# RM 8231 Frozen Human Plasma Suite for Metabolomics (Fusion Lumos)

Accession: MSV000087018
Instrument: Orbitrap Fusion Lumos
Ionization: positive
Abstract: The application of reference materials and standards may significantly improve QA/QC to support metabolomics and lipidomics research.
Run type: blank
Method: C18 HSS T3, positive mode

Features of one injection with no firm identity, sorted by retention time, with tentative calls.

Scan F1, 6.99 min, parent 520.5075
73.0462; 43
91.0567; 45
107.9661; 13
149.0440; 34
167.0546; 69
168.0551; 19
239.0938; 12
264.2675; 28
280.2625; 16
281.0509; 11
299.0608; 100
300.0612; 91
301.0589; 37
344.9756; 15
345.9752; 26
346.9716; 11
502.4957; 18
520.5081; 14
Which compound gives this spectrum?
Precursor loses H2O to 502.4957.

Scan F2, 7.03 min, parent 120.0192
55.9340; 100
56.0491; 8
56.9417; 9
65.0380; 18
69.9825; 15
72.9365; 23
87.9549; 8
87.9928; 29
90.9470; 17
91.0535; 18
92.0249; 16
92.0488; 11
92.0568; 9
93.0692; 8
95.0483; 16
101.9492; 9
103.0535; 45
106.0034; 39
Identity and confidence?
Precursor loses CO to 92.0249, CH4O to 87.9928. Fragments with one fitting formula: 65.0380 C5H5+, 56.0491 C3H6N+.

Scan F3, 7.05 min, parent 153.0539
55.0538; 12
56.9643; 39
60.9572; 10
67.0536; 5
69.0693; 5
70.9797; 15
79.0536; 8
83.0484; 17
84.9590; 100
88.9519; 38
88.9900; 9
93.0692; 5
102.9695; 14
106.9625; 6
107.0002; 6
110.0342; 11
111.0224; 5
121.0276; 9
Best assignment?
Best ion formula, uncertain: C8H9O3+. Some main peaks are unassigned, so the spectrum may be mixed.

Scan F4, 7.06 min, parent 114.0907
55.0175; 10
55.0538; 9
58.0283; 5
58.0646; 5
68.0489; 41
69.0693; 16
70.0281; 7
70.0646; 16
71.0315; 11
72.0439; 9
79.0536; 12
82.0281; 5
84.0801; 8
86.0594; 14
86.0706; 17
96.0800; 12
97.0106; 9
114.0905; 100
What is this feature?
Ion C6H12NO+, likely [M+H]+ of C6H11NO; structure open.
Peaks: 114.0905: precursor; 96.0800: C6H10N+ (loss of H2O); 86.0594: C4H8NO+ (loss of C2H4); 84.0801: C5H10N+ (loss of CH2O); 79.0536: C6H7+ (loss of H2O + NH3); 72.0439: C3H6NO+ (loss of C3H6); 70.0646: C4H8N+ (loss of C2H4O); 70.0281: C3H4NO+ (loss of C3H8); 69.0693: C5H9+ (loss of CH3NO); 68.0489: C4H6N+ (loss of C2H6O); 58.0646: C3H8N+ (loss of C3H4O); 58.0283: C2H4NO+ (loss of C4H8); 55.0538: C4H7+ (loss of C2H5NO); 55.0175: C3H3O+ (loss of C3H9N)
Chance of each structure for C6H11NO [M+H]+: 0.33 Caprolactam, OC1=NCCCCC1; 0.05 2-imino-4-methylpentanal, CC(C)CC(=N)C=O; 0.05 2-iminohexanal, CCCCC(=N)C=O; 0.57 none of these

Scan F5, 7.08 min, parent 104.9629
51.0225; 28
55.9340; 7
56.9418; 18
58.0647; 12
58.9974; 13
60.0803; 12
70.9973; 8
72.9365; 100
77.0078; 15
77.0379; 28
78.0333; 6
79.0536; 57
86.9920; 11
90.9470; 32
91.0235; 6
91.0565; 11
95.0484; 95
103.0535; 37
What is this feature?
Precursor loses CH4O to 72.9365.

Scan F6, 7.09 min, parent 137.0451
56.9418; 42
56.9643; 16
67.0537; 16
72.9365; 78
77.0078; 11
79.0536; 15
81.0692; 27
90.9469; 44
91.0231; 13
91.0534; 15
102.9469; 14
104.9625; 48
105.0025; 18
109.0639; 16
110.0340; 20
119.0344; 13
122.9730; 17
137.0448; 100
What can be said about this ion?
Composition C5H5N4O+; not identified further. Some main peaks are unassigned, so the spectrum may be mixed.

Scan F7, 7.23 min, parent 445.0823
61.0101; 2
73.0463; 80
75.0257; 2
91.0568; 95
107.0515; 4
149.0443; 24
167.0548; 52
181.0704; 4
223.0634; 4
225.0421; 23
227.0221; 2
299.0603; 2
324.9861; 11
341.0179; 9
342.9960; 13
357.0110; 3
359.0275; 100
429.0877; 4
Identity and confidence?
Likely siloxane background ion.

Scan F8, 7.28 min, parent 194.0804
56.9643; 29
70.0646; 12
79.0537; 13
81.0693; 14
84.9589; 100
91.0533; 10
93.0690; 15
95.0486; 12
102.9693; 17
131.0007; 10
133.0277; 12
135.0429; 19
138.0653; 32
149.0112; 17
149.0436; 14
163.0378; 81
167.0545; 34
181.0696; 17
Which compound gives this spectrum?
Ion C10H12NO3+, likely [M+H]+ of C10H11NO3; structure open. Some main peaks are unassigned, so the spectrum may be mixed.

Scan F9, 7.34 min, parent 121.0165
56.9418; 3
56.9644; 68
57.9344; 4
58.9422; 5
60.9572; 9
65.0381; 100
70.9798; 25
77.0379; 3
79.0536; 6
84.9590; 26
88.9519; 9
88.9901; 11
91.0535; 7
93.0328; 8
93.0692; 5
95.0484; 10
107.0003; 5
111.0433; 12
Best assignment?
Reads as calcium adduct ion (CaC2H9O3+).

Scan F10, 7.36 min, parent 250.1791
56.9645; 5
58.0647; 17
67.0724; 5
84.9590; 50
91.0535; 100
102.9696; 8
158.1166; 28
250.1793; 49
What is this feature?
Ion C15H24NO2+, likely [M]+ of C15H24NO2; structure open. Class: Benzene and substituted derivatives.
Peaks: 250.1793: precursor; 158.1166: C8H16NO2+ (loss of C7H8); 91.0535: C7H7+; 58.0647: C3H8N+
Chance of each structure for C15H24NO2 [M]+: 0.23 C[N+](C)(CCCCCC(=O)O)Cc1ccccc1 (in silico); 0.77 none of these

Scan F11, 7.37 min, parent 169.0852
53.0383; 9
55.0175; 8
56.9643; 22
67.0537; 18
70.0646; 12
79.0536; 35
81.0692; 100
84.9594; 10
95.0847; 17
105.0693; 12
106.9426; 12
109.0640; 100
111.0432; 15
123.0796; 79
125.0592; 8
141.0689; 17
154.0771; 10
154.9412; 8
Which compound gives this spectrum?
Precursor loses CH2O2 to 123.0796, C2H4O2 to 109.0640, CH2O2 + H2O to 105.0693, C2H2O3 to 95.0847. Fragments with one fitting formula: 125.0592 C7H9O2+, 123.0796 C8H11O+, 111.0432 C6H7O2+, 109.0640 C7H9O+, 105.0693 C8H9+, 95.0847 C7H11+, 81.0692 C6H9+, 79.0536 C6H7+, 67.0537 C5H7+, 55.0175 C3H3O+, 53.0383 C4H5+.

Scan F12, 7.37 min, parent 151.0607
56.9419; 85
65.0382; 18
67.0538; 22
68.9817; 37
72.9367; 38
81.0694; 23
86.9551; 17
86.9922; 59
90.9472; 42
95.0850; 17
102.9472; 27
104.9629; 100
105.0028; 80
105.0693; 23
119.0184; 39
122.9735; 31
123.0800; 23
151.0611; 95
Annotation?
Best ion formula, uncertain: C6H7N4O+. This spectrum alone may not be enough to confirm it. Some main peaks are unassigned, so the spectrum may be mixed.

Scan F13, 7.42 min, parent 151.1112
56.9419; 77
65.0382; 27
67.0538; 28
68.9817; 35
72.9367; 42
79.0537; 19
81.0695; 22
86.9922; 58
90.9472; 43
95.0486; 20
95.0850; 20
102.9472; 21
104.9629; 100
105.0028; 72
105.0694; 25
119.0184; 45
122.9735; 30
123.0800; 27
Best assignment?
Best ion formula, uncertain: C10H15O+. Some main peaks are unassigned, so the spectrum may be mixed.

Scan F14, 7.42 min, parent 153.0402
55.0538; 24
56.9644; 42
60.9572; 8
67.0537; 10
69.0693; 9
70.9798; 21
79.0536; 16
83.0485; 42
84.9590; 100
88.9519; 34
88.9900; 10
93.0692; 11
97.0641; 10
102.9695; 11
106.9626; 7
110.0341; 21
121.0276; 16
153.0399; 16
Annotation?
Best ion formula, uncertain: C5H5N4O2+. A better scan would help confirm this. Some main peaks are unassigned, so the spectrum may be mixed.

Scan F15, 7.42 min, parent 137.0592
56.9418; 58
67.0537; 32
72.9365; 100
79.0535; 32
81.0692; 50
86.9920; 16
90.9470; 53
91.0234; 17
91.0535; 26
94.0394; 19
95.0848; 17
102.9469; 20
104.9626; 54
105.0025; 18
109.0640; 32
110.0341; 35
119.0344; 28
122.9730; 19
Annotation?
Best ion formula, uncertain: C8H9O2+. This spectrum alone may not be enough to confirm it. Some main peaks are unassigned, so the spectrum may be mixed.

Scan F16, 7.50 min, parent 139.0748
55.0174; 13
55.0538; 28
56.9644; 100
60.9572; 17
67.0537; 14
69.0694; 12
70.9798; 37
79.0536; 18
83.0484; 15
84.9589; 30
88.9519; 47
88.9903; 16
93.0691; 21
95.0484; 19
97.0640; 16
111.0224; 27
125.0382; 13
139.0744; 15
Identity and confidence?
Best ion formula, uncertain: C8H11O2+. This spectrum alone may not be enough to confirm it. Some main peaks are unassigned, so the spectrum may be mixed.

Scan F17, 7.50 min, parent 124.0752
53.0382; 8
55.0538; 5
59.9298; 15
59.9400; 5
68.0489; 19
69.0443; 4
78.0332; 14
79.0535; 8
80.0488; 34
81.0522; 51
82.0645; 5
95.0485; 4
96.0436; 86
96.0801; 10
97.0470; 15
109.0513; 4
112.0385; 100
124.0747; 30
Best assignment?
Ion C7H10NO+, likely [M+H]+ of C7H9NO; structure open.

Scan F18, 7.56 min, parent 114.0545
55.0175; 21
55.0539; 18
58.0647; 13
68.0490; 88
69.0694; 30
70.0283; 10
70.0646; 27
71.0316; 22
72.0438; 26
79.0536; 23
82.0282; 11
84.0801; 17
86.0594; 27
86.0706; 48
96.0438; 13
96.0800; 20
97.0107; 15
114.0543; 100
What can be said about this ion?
Ion C5H8NO2+, likely [M+H]+ of C5H7NO2; structure open.
Peaks: 114.0543: precursor; 96.0438: C5H6NO+ (loss of H2O); 86.0594: C4H8NO+ (loss of CO); 82.0282: C4H4NO+ (loss of CH4O); 72.0438: C3H6NO+ (loss of C2H2O); 70.0646: C4H8N+ (loss of CO2); 70.0283: C3H4NO+ (loss of C2H4O); 68.0490: C4H6N+ (loss of CH2O2); 58.0647: C3H8N+ (loss of C2O2); 55.0539: C4H7+ (loss of CHNO2); 55.0175: C3H3O+ (loss of C2H5NO)

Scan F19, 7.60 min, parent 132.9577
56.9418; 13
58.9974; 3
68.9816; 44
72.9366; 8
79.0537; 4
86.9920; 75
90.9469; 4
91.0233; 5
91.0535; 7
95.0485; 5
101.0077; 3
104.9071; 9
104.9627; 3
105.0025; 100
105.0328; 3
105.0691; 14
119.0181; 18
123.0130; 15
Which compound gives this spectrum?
No annotation.

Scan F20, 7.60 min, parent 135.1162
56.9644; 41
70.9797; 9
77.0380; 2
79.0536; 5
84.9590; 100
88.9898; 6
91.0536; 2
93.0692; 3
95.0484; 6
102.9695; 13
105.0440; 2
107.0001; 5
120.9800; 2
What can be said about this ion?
Best ion formula, uncertain: C10H15+. Another ion of the same compound would help confirm this. Some main peaks are unassigned, so the spectrum may be mixed.

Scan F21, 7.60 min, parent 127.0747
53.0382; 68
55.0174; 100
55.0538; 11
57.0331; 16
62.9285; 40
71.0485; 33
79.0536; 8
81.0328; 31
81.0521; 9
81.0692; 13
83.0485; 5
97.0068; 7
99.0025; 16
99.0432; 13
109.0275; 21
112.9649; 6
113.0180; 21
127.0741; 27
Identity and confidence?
Ion C7H11O2+, likely [M+H]+ of C7H10O2; structure open.
Peaks: 127.0741: precursor; 99.0432: C5H7O2+ (loss of C2H4); 83.0485: C5H7O+ (loss of C2H4O); 81.0692: C6H9+ (loss of CH2O2); 81.0328: C5H5O+ (loss of C2H6O); 79.0536: C6H7+ (loss of CH4O2); 71.0485: C4H7O+ (loss of C3H4O); 57.0331: C3H5O+ (loss of C4H6O); 55.0538: C4H7+ (loss of C3H4O2); 55.0174: C3H3O+ (loss of C4H8O); 53.0382: C4H5+ (loss of C3H6O2)

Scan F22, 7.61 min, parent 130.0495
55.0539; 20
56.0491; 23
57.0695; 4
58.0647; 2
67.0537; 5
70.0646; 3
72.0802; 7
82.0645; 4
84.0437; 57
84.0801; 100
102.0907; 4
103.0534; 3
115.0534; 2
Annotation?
Ion C5H8NO3+, likely [M+H]+ of C5H7NO3; structure open.

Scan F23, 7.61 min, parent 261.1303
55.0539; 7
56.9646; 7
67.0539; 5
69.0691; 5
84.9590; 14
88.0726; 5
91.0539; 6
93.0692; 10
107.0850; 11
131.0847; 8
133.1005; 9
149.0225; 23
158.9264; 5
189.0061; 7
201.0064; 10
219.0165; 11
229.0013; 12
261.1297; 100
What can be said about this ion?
Fragments with one fitting formula: 133.1005 C10H13+, 131.0847 C10H11+, 107.0850 C8H11+, 93.0692 C7H9+, 91.0539 C7H7+, 69.0691 C5H9+, 67.0539 C5H7+, 55.0539 C4H7+. Often a marker: 91.0539 (benzyl or tropylium); isomers are possible.

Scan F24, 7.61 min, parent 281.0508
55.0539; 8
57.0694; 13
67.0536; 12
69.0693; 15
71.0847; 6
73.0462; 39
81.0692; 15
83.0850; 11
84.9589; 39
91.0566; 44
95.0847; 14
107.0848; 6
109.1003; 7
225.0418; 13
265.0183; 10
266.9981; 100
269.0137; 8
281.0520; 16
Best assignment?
Likely siloxane background ion.

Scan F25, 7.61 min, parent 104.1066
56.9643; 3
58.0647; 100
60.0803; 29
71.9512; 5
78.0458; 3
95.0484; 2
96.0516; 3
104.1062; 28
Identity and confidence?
Tentatively Choline, C[N+](C)(C)CCO or a related isomer (C5H14NO, [M]+). Class: Organonitrogen compounds.
Peaks: 104.1062: precursor; 60.0803: C3H10N+ (loss of C2H4O); 58.0647: C3H8N+ (loss of C2H6O)
Chance of each structure for C5H14NO [M]+: 0.45 Choline, C[N+](C)(C)CCO; 0.55 none of these
